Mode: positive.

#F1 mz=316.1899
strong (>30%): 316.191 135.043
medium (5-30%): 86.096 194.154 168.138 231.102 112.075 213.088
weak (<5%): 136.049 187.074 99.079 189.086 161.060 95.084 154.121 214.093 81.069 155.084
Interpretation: Likely piperettine, O=C(CCCCC=Cc1ccc2c(c1)OCO2)N1CCCCC1 (C19H25NO3, [M+H]+). Likely class: Benzodioxoles. (p = 0.76). It comes off at 5.5 min.
Candidates for C19H25NO3 [M+H]+, with the chance of each: piperettine, O=C(CCCCC=Cc1ccc2c(c1)OCO2)N1CCCCC1: 0.76 | something else: 0.24
Peak formulas, by exact mass: 316.191 C19H26NO3+ (precursor) | 213.088 C14H13O2+ | 194.154 C12H20NO+ from *C=CCCCCC(=O)N1CCCCC1 | 187.074 C12H11O2+ | 168.138 C10H18NO+ from *CCCCC(=O)N1CCCCC1 | 154.121 C9H16NO+ from *CCCC(=O)N1CCCCC1 | 135.043 C8H7O2+ | 112.075 C6H10NO+ from *C(=O)N1CCCCC1 | 99.079 C6H11O+ | 95.084 C7H11+ | 86.096 C5H12N+ from *N1CCCCC1

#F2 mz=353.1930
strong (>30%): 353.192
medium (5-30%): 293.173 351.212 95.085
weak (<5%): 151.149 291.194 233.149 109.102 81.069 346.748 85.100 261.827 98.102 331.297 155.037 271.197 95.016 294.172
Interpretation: Composition C17H30NaO6+; not identified further. A better scan would help confirm this. (p = 0.91). It comes off at 5.5 min.
Peak formulas, by exact mass: 353.192 C17H30NaO6+ (precursor) | 293.173 C17H25O4+ (H5NaO2 lost) | 233.149 C13H22NaO2+ | 95.085 C7H11+ | 85.100 C6H13+ | 81.069 C6H9+

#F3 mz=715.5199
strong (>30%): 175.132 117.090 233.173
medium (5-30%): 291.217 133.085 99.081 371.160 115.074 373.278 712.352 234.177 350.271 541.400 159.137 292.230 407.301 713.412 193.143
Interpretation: Tentatively PPG (12), CC(O)COC(C)COC(C)COC(C)COC(C)COC(C)COC(C)COC(C)COC(C)COC(C)COC(C)COC(C)CO (C36H74O13, [M+H]+). Likely class: Organooxygen compounds. (p = 0.60). It comes off at 5.5 min.
Candidates for C36H74O13 [M+H]+, with the chance of each: PPG (12), CC(O)COC(C)COC(C)COC(C)COC(C)COC(C)COC(C)COC(C)COC(C)COC(C)COC(C)COC(C)CO: 0.60 | something else: 0.40
Peak formulas, by exact mass: 407.301 C21H43O7+ | 233.173 C12H25O4+ | 193.143 C9H21O4+ | 175.132 C9H19O3+ | 159.137 C9H19O2+ | 133.085 C6H13O3+ | 117.090 C6H13O2+ | 115.074 C6H11O2+

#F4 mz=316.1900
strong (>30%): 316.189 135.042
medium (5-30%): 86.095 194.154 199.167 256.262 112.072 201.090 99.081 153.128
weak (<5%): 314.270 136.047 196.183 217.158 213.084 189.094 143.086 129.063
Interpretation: Composition C19H26NO3+; not identified further. It comes off at 5.5 min.

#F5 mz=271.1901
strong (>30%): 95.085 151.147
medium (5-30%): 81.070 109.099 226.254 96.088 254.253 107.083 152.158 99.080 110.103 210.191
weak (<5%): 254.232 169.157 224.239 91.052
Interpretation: C15H27O4+; most likely C15H26O4 as [M+H]+. No structure assigned. A better scan would help confirm this. (p = 0.87). It comes off at 5.5 min.
Peak formulas, by exact mass: 169.157 C11H21O+ | 151.147 C11H19+ | 99.080 C6H11O+ | 95.085 C7H11+ | 81.070 C6H9+

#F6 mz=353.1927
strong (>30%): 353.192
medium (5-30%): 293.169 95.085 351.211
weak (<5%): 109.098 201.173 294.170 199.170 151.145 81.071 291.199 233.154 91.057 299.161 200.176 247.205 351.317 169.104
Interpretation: Composition C17H30NaO6+; not identified further. A better scan would help confirm this. (p = 0.92). It comes off at 5.5 min.
Peak formulas, by exact mass: 353.192 C17H30NaO6+ (precursor) | 293.169 C15H26NaO4+ (C2H4O2 lost) | 95.085 C7H11+

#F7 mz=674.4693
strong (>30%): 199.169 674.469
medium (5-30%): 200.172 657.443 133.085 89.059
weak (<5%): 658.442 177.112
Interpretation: Likely CCCCCCCCCC(=O)OCCOCCOCCOCCOCCOCCOCCOCCOCCOCCOCCO (C32H64O13, [M+NH4]+). Likely class: Fatty Acyls. (p = 0.76). It comes off at 5.6 min.
Candidates for C32H64O13 [M+NH4]+, with the chance of each: CCCCCCCCCC(=O)OCCOCCOCCOCCOCCOCCOCCOCCOCCOCCOCCO: 0.76 | something else: 0.24
Peak formulas, by exact mass: 674.469 C32H68NO13+ (precursor) | 199.169 C12H23O2+ from *CCOC(=O)CCCCCCCCC | 133.085 C6H13O3+ from *CCOCCOCCO | 89.059 C4H9O2+ from *CCOCCO

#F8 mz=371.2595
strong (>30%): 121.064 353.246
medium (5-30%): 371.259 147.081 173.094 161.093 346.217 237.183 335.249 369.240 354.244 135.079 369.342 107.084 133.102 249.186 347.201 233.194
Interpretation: Composition C24H35O3+; not identified further. Likely class: Steroids and steroid derivatives. A better scan would help confirm this. (p = 0.96). It comes off at 5.6 min.
Candidates for C24H38O5 [M+H-2H2O]+, with the chance of each: 7-Ketodeoxycholic acid, CC(CCC(=O)O)C1CCC2C3C(=O)CC4CC(O)CCC4(C)C3CC(O)C12C: 0.12 | something else: 0.88
Peak formulas, by exact mass: 371.259 C24H35O3+ (precursor) | 353.246 C24H33O2+ (H2O lost) | 237.183 C15H25O2+ | 173.094 C12H13O+ | 147.081 C10H11O+ | 135.079 C9H11O+ | 121.064 C8H9O+ | 107.084 C8H11+

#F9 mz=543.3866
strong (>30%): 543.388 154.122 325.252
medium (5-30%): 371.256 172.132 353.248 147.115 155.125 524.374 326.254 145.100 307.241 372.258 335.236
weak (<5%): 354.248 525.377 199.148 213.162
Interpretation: Low-mass fragments fit 147.115 C11H15+, 145.100 C11H13+. No formula scored well. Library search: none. It comes off at 5.6 min.

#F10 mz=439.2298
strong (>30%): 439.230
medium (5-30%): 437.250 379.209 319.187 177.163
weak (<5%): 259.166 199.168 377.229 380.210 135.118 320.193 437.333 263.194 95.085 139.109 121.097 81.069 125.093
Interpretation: C21H36NaO8+; most likely C21H36O8 as [M+Na]+. No structure assigned. Likely class: Carboxylic acids and derivatives. (p = 0.94). It comes off at 5.7 min.
Peak formulas, by exact mass: 439.230 C21H36NaO8+ (precursor) | 377.229 C20H34NaO5+ (CH2O3 lost) | 259.166 C15H24NaO2+ | 199.168 C12H23O2+ | 177.163 C13H21+ | 139.109 C7H16NaO+ | 125.093 C6H14NaO+ | 95.085 C7H11+ | 81.069 C6H9+

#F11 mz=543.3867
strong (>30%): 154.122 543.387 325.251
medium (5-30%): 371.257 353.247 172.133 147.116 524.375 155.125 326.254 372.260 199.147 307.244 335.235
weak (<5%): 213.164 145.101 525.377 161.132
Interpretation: Low-mass fragments fit 172.133 C9H18NO2+, 147.116 C11H15+. Ranked ion formulas (unconfirmed): C31H51N4O4+, score 0.09. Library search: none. It comes off at 5.7 min.

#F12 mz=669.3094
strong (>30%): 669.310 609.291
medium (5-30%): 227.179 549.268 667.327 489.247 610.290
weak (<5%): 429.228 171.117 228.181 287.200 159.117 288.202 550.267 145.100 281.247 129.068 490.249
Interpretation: Ion formula probably C31H50NaO14+. (p = 0.71). It comes off at 5.7 min.
Peak formulas, by exact mass: 669.310 C31H50NaO14+ (precursor) | 609.291 C31H45O12+ (H5NaO2 lost) | 549.268 C29H41O10+ | 429.228 C18H37O11+ | 287.200 C19H27O2+ | 281.247 C18H33O2+ | 227.179 C17H23+ | 145.100 C11H13+ | 129.068 C10H9+

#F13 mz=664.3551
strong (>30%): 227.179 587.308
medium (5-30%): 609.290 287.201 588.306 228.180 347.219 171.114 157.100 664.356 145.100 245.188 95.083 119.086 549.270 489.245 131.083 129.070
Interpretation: Ion formula probably C31H54NO14+. Another ion of the same compound would help confirm this. (p = 0.74). It comes off at 5.7 min.
Peak formulas, by exact mass: 664.356 C31H54NO14+ (precursor) | 347.219 C21H31O4+ | 245.188 C17H25O+ | 227.179 C17H23+ | 157.100 C12H13+ | 145.100 C11H13+ | 129.070 C10H9+ | 119.086 C9H11+

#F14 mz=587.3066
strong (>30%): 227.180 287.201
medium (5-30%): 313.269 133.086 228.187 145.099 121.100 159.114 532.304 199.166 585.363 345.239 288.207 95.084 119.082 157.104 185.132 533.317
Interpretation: Ion formula probably C29H47O12+. A better scan would help confirm this. (p = 0.79). It comes off at 5.7 min.
Peak formulas, by exact mass: 345.239 C22H33O3+ | 228.187 C17H24+• | 227.180 C17H23+ | 185.132 C14H17+ | 145.099 C11H13+ | 133.086 C6H13O3+ | 121.100 C9H13+

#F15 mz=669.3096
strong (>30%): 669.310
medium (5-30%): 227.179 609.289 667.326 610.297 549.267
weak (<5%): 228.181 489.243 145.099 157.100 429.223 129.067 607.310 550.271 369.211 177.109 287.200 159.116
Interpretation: Ion formula probably C31H50NaO14+. (p = 0.71). It comes off at 5.7 min.
Peak formulas, by exact mass: 669.310 C31H50NaO14+ (precursor) | 610.297 C31H46O12+• | 609.289 C31H45O12+ (H5NaO2 lost) | 489.243 C25H38NaO8+ | 429.223 C23H34NaO6+ | 369.211 C16H33O9+ | 287.200 C19H27O2+ | 227.179 C17H23+ | 159.116 C12H15+ | 157.100 C12H13+

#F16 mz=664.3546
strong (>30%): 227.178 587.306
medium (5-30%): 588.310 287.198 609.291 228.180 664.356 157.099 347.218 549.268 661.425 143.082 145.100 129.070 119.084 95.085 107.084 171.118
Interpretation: Ion formula probably C31H54NO14+. Another ion of the same compound would help confirm this. (p = 0.71). It comes off at 5.7 min.
Peak formulas, by exact mass: 664.356 C31H54NO14+ (precursor) | 609.291 C27H47NO14+• | 587.306 C29H47O12+ (C2H7NO2 lost) | 549.268 C29H41O10+ | 347.218 C21H31O4+ | 287.198 C19H27O2+ | 227.178 C17H23+ | 157.099 C12H13+ | 145.100 C11H13+ | 129.070 C10H9+ | 119.084 C9H11+ | 107.084 C8H11+ | 95.085 C7H11+

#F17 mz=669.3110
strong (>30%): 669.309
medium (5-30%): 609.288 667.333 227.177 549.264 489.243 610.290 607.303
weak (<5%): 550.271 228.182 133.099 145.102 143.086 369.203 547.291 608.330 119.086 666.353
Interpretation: Ion formula probably C31H50NaO14+. (p = 0.71). It comes off at 5.7 min.
Peak formulas, by exact mass: 669.309 C31H50NaO14+ (precursor) | 607.303 C30H48NaO11+ (CH2O3 lost) | 547.291 C23H47O14+ | 489.243 C25H38NaO8+ | 369.203 C21H30NaO4+ | 143.086 C11H11+ | 119.086 C9H11+

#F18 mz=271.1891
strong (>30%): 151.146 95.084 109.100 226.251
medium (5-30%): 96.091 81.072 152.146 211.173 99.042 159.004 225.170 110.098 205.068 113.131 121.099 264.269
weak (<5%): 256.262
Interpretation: Composition C15H27O4+; not identified further. A better scan would help confirm this. Some main peaks are unassigned, so the spectrum may be mixed. It comes off at 5.7 min.

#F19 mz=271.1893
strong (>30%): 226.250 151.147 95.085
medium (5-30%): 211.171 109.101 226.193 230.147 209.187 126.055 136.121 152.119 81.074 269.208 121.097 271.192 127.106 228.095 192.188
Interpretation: Ion formula probably C15H27O4+. (p = 0.78). It comes off at 5.8 min.
Peak formulas, by exact mass: 209.187 C14H25O+ (CH2O3 lost) | 151.147 C11H19+ | 109.101 C8H13+ | 95.085 C7H11+

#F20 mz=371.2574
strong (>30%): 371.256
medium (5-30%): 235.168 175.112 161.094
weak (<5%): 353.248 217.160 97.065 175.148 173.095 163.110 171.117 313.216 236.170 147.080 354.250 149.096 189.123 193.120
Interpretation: Likely 3-oxochola-4,6-dien-24-oate, CC(CCC(=O)O)C1CCC2C3C=CC4=CC(=O)CCC4(C)C3CCC12C (C24H34O3, [M+H]+). Likely class: Steroids and steroid derivatives. (p = 0.79). It comes off at 5.8 min.
Candidates for C24H34O3 [M+H]+, with the chance of each: 3-oxochola-4,6-dien-24-oate, CC(CCC(=O)O)C1CCC2C3C=CC4=CC(=O)CCC4(C)C3CCC12C: 0.79 | C=CCC1CC2=CC(=O)CCC2(C)C2CCC3(C)C(CC(=O)O)CCC3C12: 0.03 | something else: 0.18
Peak formulas, by exact mass: 371.256 C24H35O3+ (precursor) | 313.216 C21H29O2+ (C3H6O lost) | 235.168 C15H23O2+ | 193.120 C12H17O2+ | 175.148 C13H19+ | 173.095 C12H13O+ | 163.110 C11H15O+ | 161.094 C11H13O+ | 149.096 C10H13O+ | 147.080 C10H11O+ | 97.065 C6H9O+

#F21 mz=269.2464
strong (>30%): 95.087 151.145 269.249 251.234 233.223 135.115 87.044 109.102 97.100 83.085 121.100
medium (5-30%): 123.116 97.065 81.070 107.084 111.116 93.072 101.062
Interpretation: Neutral losses: H2O to 251.234, 2 H2O to 233.223. Low-mass fragments fit 123.116 C9H15+, 111.116 C8H15+, 97.100 C7H13+, 97.065 C6H9O+, 87.044 C4H7O2+, 83.085 C6H11+, 81.070 C6H9+. No formula scored well. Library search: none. It comes off at 5.8 min.

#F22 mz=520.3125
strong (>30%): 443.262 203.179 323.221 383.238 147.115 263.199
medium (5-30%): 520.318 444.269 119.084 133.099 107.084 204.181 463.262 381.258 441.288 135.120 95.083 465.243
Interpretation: Composition C25H46NO10+; not identified further. A better scan would help confirm this. (p = 0.92). It comes off at 5.8 min.
Peak formulas, by exact mass: 444.269 C23H40O8+• | 443.262 C23H39O8+ (C2H7NO2 lost) | 383.238 C21H35O6+ | 323.221 C19H31O4+ | 263.199 C17H27O2+ | 203.179 C15H23+ | 147.115 C11H15+ | 119.084 C9H11+ | 107.084 C8H11+

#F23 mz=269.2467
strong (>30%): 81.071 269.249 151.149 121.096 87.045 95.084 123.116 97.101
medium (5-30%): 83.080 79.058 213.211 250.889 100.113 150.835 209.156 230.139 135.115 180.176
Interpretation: Ion formula probably C17H33O2+. It comes off at 5.8 min.

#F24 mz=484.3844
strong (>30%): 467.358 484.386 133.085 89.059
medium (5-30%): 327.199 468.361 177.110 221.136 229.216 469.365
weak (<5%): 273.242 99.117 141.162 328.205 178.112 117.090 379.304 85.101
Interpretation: Neutral losses: NH3 to 467.358. Low-mass fragments fit 89.059 C4H9O2+. Commonly read as 89.059 (polyethylene glycol unit), though other structures fit. Ranked ion formulas (unconfirmed): C23H55N3O5P+, score 0.23. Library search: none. It comes off at 5.9 min.

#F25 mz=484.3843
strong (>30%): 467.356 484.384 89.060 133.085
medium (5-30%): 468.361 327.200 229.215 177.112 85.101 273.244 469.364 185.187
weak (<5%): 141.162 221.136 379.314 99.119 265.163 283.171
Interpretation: [M+NH4]+ of C24H50O8; a weak lead is CCCCCCCCCCOCCOCCOCCOCCOCCOCCOCCO or something close to it. Likely class: Organooxygen compounds. (p = 0.57). It comes off at 5.9 min.
Candidates for C24H50O8 [M+NH4]+, with the chance of each: CCCCCCCCCCOCCOCCOCCOCCOCCOCCOCCO: 0.57 | CC(C)CCCCCCCOCCOCCOCCOCCOCCOCCOCCO: 0.06 | something else: 0.37
Peak formulas, by exact mass: 484.384 C24H54NO8+ (precursor) | 467.356 C24H51O8+ (NH3 lost) | 327.200 C14H31O8+ | 229.215 C14H29O2+ | 221.136 C10H21O5+ | 177.112 C8H17O4+ | 141.162 C10H21+ | 133.085 C6H13O3+ | 89.060 C4H9O2+ | 85.101 C6H13+

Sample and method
Species: Homo sapiens
Instrument: maXis
Study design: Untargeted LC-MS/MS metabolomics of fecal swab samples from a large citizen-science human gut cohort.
Material: feces
Clinical group: unhealthy (not otherwise specified)
Extract: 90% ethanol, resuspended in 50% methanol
Data set: AmericanGut3K dataset
